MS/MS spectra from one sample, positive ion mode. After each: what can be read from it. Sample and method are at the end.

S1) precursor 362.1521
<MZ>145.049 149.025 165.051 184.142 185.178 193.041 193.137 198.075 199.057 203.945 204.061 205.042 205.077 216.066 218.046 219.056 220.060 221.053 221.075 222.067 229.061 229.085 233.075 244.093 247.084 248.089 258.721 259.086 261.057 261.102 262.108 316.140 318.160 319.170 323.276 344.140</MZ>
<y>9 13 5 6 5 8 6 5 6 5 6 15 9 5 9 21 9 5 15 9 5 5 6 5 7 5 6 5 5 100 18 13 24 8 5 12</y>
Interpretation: [M+H]+ of C18H20FN3O4, probably Levofloxacin, CC1COc2c(N3CCN(C)CC3)c(F)cc3c(=O)c(C(=O)O)cn1c23. Likely class: Quinolines and derivatives. Eluted at 188 s.
Possible structures for C18H20FN3O4 [M+H]+ (probability): 0.77 Levofloxacin, CC1COc2c(N3CCN(C)CC3)c(F)cc3c(=O)c(C(=O)O)cn1c23 | 0.04 CC1COc2c(N3CCN(C)CC3)c(F)cn3c(=O)c(C(=O)O)cc1c23 | 0.04 CC1COc2c(F)c(N3CCN(C)CC3)cc3c(=O)c(C(=O)O)cn1c23 | 0.15 not listed
Fragment ions: 145.049 C6H9O4+ | 149.025 C5H6FO4+ | 193.137 C13H18F+ | 198.075 C9H12NO4+ | 205.077 C11H10FN2O+ | 218.046 C11H8NO4+ | 219.056 C11H8FN2O2+ | 221.053 C10H9N2O4+ | 221.075 C16H10F+ | 222.067 C10H9FN3O2+ | 233.075 C17H10F+ | 261.057 C14H10FO4+ | 318.160 C17H21FN3O2+ loss of CO2 | 344.140 C18H19FN3O3+ loss of H2O

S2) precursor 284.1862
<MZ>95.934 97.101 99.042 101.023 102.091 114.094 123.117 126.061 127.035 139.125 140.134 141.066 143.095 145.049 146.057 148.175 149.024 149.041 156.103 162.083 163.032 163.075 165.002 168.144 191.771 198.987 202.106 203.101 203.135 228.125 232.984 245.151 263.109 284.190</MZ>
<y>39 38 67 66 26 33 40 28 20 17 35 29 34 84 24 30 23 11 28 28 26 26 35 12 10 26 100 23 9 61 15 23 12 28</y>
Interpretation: Tentative composition C15H26NO4+. Eluted at 184 s.

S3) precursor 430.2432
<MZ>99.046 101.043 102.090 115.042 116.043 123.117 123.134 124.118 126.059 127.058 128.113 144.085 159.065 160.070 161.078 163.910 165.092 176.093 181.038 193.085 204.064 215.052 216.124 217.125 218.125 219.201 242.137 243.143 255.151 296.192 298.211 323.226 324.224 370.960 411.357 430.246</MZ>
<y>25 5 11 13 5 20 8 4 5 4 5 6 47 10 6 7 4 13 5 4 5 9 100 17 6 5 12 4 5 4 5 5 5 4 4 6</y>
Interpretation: [M+H]+ of C21H35NO8, probably COC(=O)CCC(=O)OCCN1C(C)(C)CC(OC(=O)CCC(=O)OC)CC1(C)C. Eluted at 205 s.
Possible structures for C21H35NO8 [M+H]+ (probability): 0.75 COC(=O)CCC(=O)OCCN1C(C)(C)CC(OC(=O)CCC(=O)OC)CC1(C)C | 0.25 not listed
Fragment ions: 102.090 C5H12NO+ | 123.117 C9H15+ | 159.065 C7H11O4+ | 165.092 C10H13O2+ | 176.093 C7H14NO4+ | 193.085 C11H13O3+ | 204.064 C11H10NO3+ | 216.124 C10H18NO4+ | 242.137 C12H20NO4+ | 430.246 precursor

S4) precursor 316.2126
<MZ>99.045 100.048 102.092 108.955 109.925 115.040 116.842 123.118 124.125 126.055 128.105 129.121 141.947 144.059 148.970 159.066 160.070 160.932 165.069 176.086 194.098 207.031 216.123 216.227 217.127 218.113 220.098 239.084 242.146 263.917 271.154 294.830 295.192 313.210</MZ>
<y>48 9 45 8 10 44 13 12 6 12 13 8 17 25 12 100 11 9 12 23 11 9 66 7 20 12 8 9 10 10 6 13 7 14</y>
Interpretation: Tentative composition C16H30NO5+. Eluted at 172 s.
Possible structures (probability): 0.38 COC(=O)CCC(=O)OCCN1C(C)(C)CC(O)CC1(C)C as [M+H]+ | 0.10 CCC=CC[N+](C)(CCOC)CCOC(=O)CCC(=O)OC as [M]+ | 0.04 COC(=O)CCC(=O)OCCN1C(C)(C)CCC(O)C1(C)C as [M+H]+ | 0.04 C=C(CC(=O)OC)OOCCN1C(C)(C)CC(O)CC1(C)C as [M+H]+ | 0.44 not listed
Fragment ions: 99.045 C5H7O2+ | 102.092 C5H12NO+ | 115.040 C5H7O3+ | 123.118 C9H15+ | 126.055 C6H8NO2+ | 128.105 C7H14NO+ | 159.066 C7H11O4+ | 165.069 C13H9+ | 216.123 C10H18NO4+ | 271.154 C14H23O5+ loss of C2H7N

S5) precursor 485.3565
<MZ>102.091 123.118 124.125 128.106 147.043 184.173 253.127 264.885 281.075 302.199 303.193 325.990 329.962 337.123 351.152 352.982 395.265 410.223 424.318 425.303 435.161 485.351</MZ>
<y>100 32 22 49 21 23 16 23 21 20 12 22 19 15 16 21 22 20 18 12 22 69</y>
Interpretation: Tentatively CC1(C)CC(OC(=O)CCC(=O)OC2CC(C)(C)N(CCO)C(C)(C)C2)CC(C)(C)N1CCO (C26H48N2O6, [M+H]+). A better scan would help confirm this. Eluted at 170 s.
Possible structures for C26H48N2O6 [M+H]+ (probability): 0.58 CC1(C)CC(OC(=O)CCC(=O)OC2CC(C)(C)N(CCO)C(C)(C)C2)CC(C)(C)N1CCO | 0.03 CCON1C(C)(C)CC(OC(=O)CCC(=O)OC2CC(C)(C)N(OCC)C(C)(C)C2)CC1(C)C | 0.39 not listed
Fragment ions: 102.091 C5H12NO+ | 123.118 C9H15+ | 128.106 C7H14NO+ | 147.043 C9H7O2+ | 302.199 C15H28NO5+ | 303.193 C14H27N2O5+ | 425.303 C23H41N2O5+ loss of C3H8O

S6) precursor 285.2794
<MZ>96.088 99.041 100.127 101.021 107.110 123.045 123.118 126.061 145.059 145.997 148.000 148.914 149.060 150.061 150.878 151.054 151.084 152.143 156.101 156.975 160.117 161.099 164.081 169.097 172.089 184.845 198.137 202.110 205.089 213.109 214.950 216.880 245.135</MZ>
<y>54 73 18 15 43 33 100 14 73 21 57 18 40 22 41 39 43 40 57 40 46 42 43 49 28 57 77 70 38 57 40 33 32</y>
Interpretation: Tentative composition C18H37O2+. Some main peaks are unassigned, so the spectrum may be mixed. Eluted at 195 s.

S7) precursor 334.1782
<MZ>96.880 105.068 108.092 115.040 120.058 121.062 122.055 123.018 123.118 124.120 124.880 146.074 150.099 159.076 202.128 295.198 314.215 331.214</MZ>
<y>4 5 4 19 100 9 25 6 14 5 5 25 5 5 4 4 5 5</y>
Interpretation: Tentatively Adiphenine, CCN(CC)CCOC(=O)C(c1ccccc1)c1ccccc1 (C20H25NO2, [M+Na]+). This ion alone may not settle the call. Eluted at 193 s.
Fragment ions: 123.118 C9H15+ | 159.076 C9H12NaO+

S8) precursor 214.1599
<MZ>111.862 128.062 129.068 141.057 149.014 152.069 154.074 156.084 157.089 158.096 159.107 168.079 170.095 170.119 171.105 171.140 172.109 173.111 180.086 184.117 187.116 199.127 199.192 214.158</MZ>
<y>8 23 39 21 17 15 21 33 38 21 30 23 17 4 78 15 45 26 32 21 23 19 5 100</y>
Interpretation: Tentative composition C15H20N+. A better scan would help confirm this. Eluted at 272 s.

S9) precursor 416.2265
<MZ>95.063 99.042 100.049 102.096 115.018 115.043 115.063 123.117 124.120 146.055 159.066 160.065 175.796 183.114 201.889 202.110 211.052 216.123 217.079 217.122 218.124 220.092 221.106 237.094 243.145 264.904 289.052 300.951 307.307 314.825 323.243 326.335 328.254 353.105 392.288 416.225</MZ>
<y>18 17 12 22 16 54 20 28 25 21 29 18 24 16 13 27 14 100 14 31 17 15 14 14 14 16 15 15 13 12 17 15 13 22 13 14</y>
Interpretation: Likely formula C20H33NO8 ([M+H]+, ion C20H34NO8+). A better scan would help confirm this. Eluted at 188 s.
Possible structures for C20H33NO8 [M+H]+ (probability): 0.14 COC(=O)CCC(=O)OCCN1C(C)(C)CC(OC(=O)CCC(=O)O)CC1(C)C (in silico) | 0.86 not listed
Fragment ions: 123.117 C9H15+ | 159.066 C7H11O4+ | 183.114 C14H15+ | 216.123 C10H18NO4+ | 217.122 C14H17O2+ | 237.094 C9H17O7+ | 416.225 precursor

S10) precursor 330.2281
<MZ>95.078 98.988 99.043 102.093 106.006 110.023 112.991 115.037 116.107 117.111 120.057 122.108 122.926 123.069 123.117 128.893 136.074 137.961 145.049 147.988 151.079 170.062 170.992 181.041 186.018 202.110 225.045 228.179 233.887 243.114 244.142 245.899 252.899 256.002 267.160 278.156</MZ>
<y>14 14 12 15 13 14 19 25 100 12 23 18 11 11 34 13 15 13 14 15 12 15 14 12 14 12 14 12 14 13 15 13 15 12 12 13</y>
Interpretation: Ion formula C17H32NO5+; adduct and structure open. A better scan would help confirm this. Some main peaks are unassigned, so the spectrum may be mixed. Eluted at 190 s.

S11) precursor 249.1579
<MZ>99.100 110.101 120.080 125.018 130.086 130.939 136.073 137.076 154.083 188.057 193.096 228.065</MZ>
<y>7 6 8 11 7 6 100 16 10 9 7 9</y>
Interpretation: Tentative composition C12H22N2NaO2+. Eluted at 157 s.
Fragment ions: 120.080 C8H10N+ | 130.086 C6H12NO2+ | 136.073 C6H11NNaO+ | 154.083 C6H13NNaO2+ loss of C6H9N | 193.096 C8H14N2NaO2+ loss of C4H8

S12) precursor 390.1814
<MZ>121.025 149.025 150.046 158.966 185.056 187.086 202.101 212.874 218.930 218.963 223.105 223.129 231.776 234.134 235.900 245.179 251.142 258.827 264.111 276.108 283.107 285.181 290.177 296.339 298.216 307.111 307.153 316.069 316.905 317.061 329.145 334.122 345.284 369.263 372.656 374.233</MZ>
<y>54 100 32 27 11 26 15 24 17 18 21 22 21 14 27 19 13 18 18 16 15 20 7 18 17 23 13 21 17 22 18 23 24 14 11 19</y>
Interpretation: Ion formula C21H25N3NaO3+; adduct and structure open. This ion alone may not settle the call. Eluted at 231 s.

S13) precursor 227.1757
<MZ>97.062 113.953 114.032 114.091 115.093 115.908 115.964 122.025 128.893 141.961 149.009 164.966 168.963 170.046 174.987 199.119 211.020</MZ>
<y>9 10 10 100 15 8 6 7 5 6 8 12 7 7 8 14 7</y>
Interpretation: Ion formula C12H23N2O2+; adduct and structure open. A better scan would help confirm this. Eluted at 156 s.
Fragment ions: 114.091 C6H12NO+

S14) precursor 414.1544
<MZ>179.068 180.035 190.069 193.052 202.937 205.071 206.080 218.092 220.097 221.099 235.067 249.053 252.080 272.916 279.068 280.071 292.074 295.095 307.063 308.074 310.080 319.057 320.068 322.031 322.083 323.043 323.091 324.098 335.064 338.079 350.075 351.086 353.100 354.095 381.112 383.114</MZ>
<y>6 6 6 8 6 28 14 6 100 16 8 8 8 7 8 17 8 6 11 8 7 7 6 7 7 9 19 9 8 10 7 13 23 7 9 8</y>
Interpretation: [M+H]+ of C22H23NO7, probably Noscapine, COc1ccc2c(c1OC)C(=O)OC2C1c2c(cc3c(c2OC)OCO3)CCN1C. Eluted at 210 s.
Possible structures for C22H23NO7 [M+H]+ (probability): 0.77 Noscapine, COc1ccc2c(c1OC)C(=O)OC2C1c2c(cc3c(c2OC)OCO3)CCN1C | 0.06 COc1ccc2c(c1OC)C(C1c3c(cc4c(c3OC)OCO4)CCN1C)OC2=O | 0.04 COc1ccc2c(c1OC)C(=O)OC21Cc2c(cc3c(c2OC)OCO3)CCN1C | 0.13 not listed
Fragment ions: 190.069 C7H12NO5+ | 205.071 C8H13O6+ | 206.080 C11H12NO3+ | 220.097 C12H14NO3+ | 249.053 C16H9O3+ | 252.080 C19H10N+ | 295.095 C18H15O4+ | 308.074 C14H14NO7+ | 319.057 C19H11O5+ loss of C3H13NO2 | 323.091 C19H15O5+ loss of C3H9NO2 | 351.086 C20H15O6+ loss of C2H9NO | 353.100 C20H17O6+ loss of C2H7NO | 354.095 C19H16NO6+ loss of C3H8O | 383.114 C21H19O7+ loss of CH5N

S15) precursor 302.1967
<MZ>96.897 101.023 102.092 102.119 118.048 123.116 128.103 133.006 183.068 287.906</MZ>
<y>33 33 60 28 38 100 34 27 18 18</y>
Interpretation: Tentative composition C15H28NO5+. Some main peaks are unassigned, so the spectrum may be mixed. Eluted at 164 s.

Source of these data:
Mass spectrometer: maXis
Study design: A library of known pharmacologically active compounds was pooled by plate row and analysed by LC-MS/MS to build reference spectra for a spectral library. Each run holds a pool of compounds from one library stock plate, with no biological comparison.
Extract: methanol
Dose: 10 µM
Run type: standard
Study: NIH Pharmacologically Active Library
